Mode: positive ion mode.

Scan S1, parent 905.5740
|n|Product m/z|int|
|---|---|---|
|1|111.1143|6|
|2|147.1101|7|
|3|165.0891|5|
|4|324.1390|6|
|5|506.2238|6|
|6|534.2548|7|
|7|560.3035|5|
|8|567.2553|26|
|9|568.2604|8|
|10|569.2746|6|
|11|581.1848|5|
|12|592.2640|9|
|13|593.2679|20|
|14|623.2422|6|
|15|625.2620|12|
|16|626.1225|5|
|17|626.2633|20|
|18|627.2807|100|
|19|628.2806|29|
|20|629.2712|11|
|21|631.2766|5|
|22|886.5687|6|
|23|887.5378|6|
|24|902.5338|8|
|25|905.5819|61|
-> Likely formula C55H74N4O7 ([M+H]+, ion C55H75N4O7+). What was isolated is the M+2 isotope of that ion. Elutes at 9.6 min.

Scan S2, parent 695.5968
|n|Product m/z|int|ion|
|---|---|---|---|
|1|95.0880|5||
|2|107.0859|4||
|3|111.1214|4||
|4|119.0827|5||
|5|133.0999|4||
|6|135.1171|4|C10H15+|
|7|149.1328|3||
|8|161.1317|5|C12H17+|
|9|175.1471|100|C13H19+|
|10|176.1510|21||
|11|177.1600|3||
|12|189.1599|5||
|13|191.1794|7|C14H23+|
|14|203.1739|3||
|15|215.1468|3||
|16|231.1747|8|C16H23O+|
|17|241.1959|3||
|18|243.1829|4||
|19|257.1899|4|C18H25O+|
|20|299.2383|8|C21H31O+|
|21|300.2417|3||
|22|403.3392|3||
|23|421.3444|68|C30H45O+|
|24|422.3488|23||
|25|439.3531|8||
|26|674.5449|4||
|27|692.5818|7||
|28|693.5791|6||
-> Best ion formula, uncertain: C46H79O4+. Elutes at 10.1 min.

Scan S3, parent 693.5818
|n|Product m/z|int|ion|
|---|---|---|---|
|1|95.0859|5|C7H11+|
|2|148.1223|6||
|3|215.1830|7||
|4|274.2203|4||
|5|331.2337|5||
|6|405.3312|4||
|7|410.4343|4||
|8|413.4323|6||
|9|437.3427|100|C30H45O2+|
|10|438.3473|31||
|11|439.3471|11||
|12|691.5184|5||
-> Best ion formula, uncertain: C46H77O4+. This scan alone may not settle the call. Elutes at 11.9 min.

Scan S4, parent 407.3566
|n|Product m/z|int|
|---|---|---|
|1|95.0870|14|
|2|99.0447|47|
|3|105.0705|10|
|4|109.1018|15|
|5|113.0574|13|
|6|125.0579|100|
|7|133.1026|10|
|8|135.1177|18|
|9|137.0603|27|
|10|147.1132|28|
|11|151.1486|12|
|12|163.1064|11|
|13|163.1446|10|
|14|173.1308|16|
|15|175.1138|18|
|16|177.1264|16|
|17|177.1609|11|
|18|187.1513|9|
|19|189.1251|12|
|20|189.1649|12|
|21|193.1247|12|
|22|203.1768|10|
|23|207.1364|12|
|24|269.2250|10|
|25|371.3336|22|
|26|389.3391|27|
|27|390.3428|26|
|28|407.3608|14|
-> Fragments with one fitting formula: 151.1486 C11H19+, 137.0603 C8H9O2+, 109.1018 C8H13+, 105.0705 C8H9+, 99.0447 C5H7O2+. Elutes at 8.9 min.

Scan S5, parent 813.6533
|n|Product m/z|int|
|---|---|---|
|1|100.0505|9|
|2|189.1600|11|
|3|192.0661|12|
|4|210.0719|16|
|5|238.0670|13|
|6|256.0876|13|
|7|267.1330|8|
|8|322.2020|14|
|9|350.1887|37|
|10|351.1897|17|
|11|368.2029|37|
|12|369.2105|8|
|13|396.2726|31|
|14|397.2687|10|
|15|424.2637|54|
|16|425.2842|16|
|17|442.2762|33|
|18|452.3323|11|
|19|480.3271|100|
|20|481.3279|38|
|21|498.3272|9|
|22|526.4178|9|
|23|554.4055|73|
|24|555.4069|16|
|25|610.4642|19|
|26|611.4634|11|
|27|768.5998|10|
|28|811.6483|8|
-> Fragments with one fitting formula: 100.0505 C3H6N3O+. Elutes at 9.8 min.

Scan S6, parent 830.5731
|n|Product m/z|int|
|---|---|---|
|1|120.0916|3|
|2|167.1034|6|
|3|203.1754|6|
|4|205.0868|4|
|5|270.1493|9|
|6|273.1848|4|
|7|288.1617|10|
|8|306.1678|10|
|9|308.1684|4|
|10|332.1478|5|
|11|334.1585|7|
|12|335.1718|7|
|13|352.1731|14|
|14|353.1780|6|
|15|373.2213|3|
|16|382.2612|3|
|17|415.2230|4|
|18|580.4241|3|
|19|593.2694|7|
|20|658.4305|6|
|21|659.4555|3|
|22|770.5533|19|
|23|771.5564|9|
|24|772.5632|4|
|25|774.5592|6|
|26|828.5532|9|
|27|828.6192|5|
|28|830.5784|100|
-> Precursor loses C2H4O2 to 770.5533. Elutes at 9.3 min.

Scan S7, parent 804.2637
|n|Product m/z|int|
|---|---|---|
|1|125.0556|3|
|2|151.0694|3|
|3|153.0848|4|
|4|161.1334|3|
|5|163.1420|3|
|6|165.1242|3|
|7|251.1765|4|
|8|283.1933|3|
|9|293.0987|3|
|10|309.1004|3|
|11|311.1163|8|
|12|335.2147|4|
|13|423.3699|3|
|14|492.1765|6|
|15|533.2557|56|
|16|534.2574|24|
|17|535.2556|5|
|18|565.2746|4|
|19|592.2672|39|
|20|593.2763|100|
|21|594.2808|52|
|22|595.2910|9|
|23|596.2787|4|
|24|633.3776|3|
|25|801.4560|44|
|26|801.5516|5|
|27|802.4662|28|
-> Likely siloxane background ion. This scan alone may not settle the call. Elutes at 9.0 min.

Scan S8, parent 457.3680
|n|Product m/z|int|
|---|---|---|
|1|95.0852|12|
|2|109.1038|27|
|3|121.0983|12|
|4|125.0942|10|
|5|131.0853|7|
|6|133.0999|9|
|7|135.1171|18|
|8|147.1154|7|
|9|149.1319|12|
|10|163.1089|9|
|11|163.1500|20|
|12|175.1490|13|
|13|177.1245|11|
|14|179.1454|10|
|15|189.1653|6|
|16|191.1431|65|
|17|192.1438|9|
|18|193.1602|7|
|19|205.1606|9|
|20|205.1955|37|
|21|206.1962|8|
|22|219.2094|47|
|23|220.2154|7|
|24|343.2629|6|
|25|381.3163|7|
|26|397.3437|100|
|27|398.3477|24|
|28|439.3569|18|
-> Precursor loses H2O to 439.3569. Fragments with one fitting formula: 149.1319 C11H17+, 135.1171 C10H15+, 131.0853 C10H11+, 95.0852 C7H11+. Elutes at 9.0 min.

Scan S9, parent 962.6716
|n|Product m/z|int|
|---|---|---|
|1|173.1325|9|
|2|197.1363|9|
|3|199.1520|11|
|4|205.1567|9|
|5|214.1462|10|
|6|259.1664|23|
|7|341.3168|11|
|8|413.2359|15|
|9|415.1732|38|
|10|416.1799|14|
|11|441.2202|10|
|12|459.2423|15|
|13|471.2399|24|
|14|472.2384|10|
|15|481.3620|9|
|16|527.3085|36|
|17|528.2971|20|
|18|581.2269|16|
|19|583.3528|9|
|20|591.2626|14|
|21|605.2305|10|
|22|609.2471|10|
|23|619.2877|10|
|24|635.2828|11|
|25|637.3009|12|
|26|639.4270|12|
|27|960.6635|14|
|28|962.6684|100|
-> Fragments with one fitting formula: 173.1325 C13H17+. Elutes at 8.7 min.

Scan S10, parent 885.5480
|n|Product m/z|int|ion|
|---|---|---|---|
|1|107.0854|2|C8H11+|
|2|151.0706|2|C4H11N2O4+|
|3|173.1537|2|C10H21O2+|
|4|190.8976|3||
|5|427.2993|2|C31H39O+|
|6|459.2201|3||
|7|529.4946|2||
|8|533.2607|5||
|9|534.2717|2||
|10|549.2439|2||
|11|575.2656|2|C35H35N4O4+|
|12|591.2707|2|C38H39O6+|
|13|592.2682|13|C37H38NO6+|
|14|593.2784|32|C35H37N4O5+|
|15|594.2803|10||
|16|595.2782|2|C36H39N2O6+|
|17|607.2643|2||
|18|608.2524|2||
|19|609.2725|7|C35H37N4O6+|
|20|610.2628|3||
|21|701.5699|2||
|22|725.6273|2||
|23|825.5250|4||
|24|826.5548|2|C54H72N3O4+ (loss of CHNO2)|
|25|827.5410|2||
|26|869.5701|3||
|27|870.5632|3||
|28|885.5538|100|C55H73N4O6+ precursor|
-> Best ion formula, uncertain: C55H73N4O6+. This scan alone may not settle the call. Elutes at 10.7 min.
Ranked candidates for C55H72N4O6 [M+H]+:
- 0.13 CC=C1c2cc3[nH]c4c(c3C)C(=O)C(C(=O)OC)=c4c3nc(cc4[nH]c(cc(n2)C1C)c(=C(C)O)c4C)C(C)C3CCC(=O)OCC=C(C)CCCC(C)CCCC(C)CCC=C(C)C
- 0.09 CCC1c2cc3[nH]c4c(c3C)C(=O)C(C(=O)OC)=c4c3nc(cc4[nH]c(cc(n2)C1C)c(=C(C)O)c4C)C(C)C3CCC(=O)OCC=C(C)CCCC(C)CCC=C(C)CCC=C(C)C
- 0.09 CC=C1c2cc3[nH]c4c(c5nc(cc6[nH]c(cc(n2)C1C)c(C(C)=O)c6C)C(C)C5CCC(=O)OCC=C(C)CCCC(C)CCCC(C)CCC=C(C)C)C(C(=O)OC)=C(O)c4c3C
- 0.04 Pheophytin-b, C=Cc1c(C)c2cc3nc(c4c5[nH]c(cc6nc(cc1[nH]2)C(C=O)=C6CC)c(C)c5C(=O)C4C(=O)OC)C(CCC(=O)OCC=C(C)CCCC(C)CCCC(C)CCCC(C)C)C3C
- 0.65 none of these

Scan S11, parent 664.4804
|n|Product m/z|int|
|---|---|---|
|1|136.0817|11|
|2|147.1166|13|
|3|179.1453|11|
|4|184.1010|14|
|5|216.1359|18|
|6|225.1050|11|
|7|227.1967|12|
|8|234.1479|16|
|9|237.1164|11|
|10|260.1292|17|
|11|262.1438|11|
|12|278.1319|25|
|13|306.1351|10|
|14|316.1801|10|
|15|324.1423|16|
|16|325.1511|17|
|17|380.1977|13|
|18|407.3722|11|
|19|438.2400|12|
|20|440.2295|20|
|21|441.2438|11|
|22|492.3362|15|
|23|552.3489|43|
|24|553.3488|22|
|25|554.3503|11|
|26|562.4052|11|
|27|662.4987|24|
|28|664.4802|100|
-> Fragments with one fitting formula: 147.1166 C11H15+. Elutes at 9.1 min.

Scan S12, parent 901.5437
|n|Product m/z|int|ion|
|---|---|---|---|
|1|219.1699|6|C10H23N2O3+|
|2|231.1402|6||
|3|462.2440|11|C32H32NO2+|
|4|492.2408|7||
|5|519.2504|7||
|6|520.2455|17||
|7|533.2427|15|C34H33N2O4+|
|8|533.2614|16|C31H37N2O6+|
|9|534.2595|13|C30H36N3O6+|
|10|548.2650|7|C32H38NO7+|
|11|591.2568|9|C35H35N4O5+|
|12|592.2647|23|C35H36N4O5+•|
|13|593.2748|100|C35H37N4O5+|
|14|594.2776|27||
|15|608.2687|12||
|16|609.2614|8|C36H37N2O7+|
|17|814.4918|8||
|18|825.5373|7||
|19|826.5270|8||
|20|867.5269|8||
|21|869.5201|12|C54H69N4O6+ (loss of CH4O)|
|22|870.5231|10||
|23|871.5222|7||
|24|883.5422|19||
|25|884.5348|11||
|26|885.5427|42||
|27|886.5428|15||
|28|901.5516|46|C55H73N4O7+ precursor|
-> Best ion formula, uncertain: C55H73N4O7+. Elutes at 9.7 min.

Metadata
Organism: Atta texana
MS platform: maXis
Sample: setting: fungus garden layer D; method: C18 reversed phase LC, maXis Q-TOF, ESI positive; extract: dichloromethane-methanol (2:1); material: fungus garden
Study: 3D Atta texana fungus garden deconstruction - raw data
Keywords: Atta texana, Fungus-growing Atta texana
